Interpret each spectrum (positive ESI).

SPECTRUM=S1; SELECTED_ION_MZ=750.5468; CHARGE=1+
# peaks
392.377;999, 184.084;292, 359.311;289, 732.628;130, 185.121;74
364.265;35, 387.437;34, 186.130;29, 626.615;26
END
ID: Best ion formula, uncertain: C43H77NO7P+. This scan alone may not settle the call. Some main peaks are unassigned, so the spectrum may be mixed. Retention 1261 s.

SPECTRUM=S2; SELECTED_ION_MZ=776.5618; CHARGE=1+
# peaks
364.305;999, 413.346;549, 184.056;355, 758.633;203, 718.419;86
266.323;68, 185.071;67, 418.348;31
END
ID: Best ion formula, uncertain: C45H79NO7P+. This scan alone may not settle the call. Retention 1260 s.

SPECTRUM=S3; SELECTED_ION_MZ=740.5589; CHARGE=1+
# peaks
146.983;999 (C2H5NaO4P+), 681.487;875 (C37H71NaO7P+ (loss of C3H9N)), 279.270;347 (C19H35O+), 535.511;275 (C35H67O3+), 740.560;147 (C40H80NNaO7P+ precursor)
557.493;128 (C35H66NaO3+), 95.086;61 (C7H11+), 164.009;51 (C2H8NNaO4P+), 599.504;50, 97.065;47 (C6H9O+)
121.102;46 (C9H13+), 109.102;45 (C8H13+), 135.118;40 (C10H15+), 577.522;39, 97.102;34
123.118;31, 120.967;27, 107.086;22, 239.238;21, 261.259;21
END
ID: C40H80NNaO7P+; most likely C40H80NO7P as [M+Na]+. No structure assigned. Retention 1284 s.

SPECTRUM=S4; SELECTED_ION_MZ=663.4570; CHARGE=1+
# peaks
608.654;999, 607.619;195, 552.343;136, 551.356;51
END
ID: Ion formula C42H64O4P+; adduct and structure open. This scan alone may not settle the call. Some main peaks are unassigned, so the spectrum may be mixed. Retention 1280 s.

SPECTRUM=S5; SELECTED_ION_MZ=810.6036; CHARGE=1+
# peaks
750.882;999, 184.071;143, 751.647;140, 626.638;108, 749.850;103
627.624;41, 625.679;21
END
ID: Best ion formula, uncertain: C46H85NO8P+. Some main peaks are unassigned, so the spectrum may be mixed. Retention 1249 s.

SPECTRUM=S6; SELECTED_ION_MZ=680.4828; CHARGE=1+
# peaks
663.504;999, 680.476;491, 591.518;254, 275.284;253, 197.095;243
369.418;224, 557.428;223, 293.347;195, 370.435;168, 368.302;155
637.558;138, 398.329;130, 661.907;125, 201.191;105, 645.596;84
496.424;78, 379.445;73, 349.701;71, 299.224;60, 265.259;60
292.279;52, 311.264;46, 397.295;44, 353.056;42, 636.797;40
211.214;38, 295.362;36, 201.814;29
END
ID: Best ion formula, uncertain: C42H67NO4P+. This ion alone may not settle the call. Some main peaks are unassigned, so the spectrum may be mixed. Retention 1282 s.

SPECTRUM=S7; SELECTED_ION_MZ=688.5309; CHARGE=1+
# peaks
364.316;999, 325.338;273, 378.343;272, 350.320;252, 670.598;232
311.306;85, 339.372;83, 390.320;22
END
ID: C38H75NO7P+; most likely C38H74NO7P as [M+H]+. No structure assigned. This scan alone may not settle the call. Retention 1270 s.

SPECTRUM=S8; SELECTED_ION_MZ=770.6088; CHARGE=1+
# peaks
711.533;999, 184.040;831 (C11H6NO2+), 587.548;191 (C42H69N+•), 710.816;95, 629.592;85 (C42H77O3+)
565.611;28, 712.239;24, 628.596;24
END
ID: Best ion formula, uncertain: C44H85NO7P+. Likely class: Glycerophospholipids. Retention 1259 s.

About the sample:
Species: Homo sapiens
Instrument: LTQ Orbitrap Velos
Preparation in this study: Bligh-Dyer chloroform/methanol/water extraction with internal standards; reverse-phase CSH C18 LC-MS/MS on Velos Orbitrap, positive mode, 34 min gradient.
Material: cells
Time: 48 h
Treatment: viral protein NSP6 plasmid
Strain: HEK293T
Dataset: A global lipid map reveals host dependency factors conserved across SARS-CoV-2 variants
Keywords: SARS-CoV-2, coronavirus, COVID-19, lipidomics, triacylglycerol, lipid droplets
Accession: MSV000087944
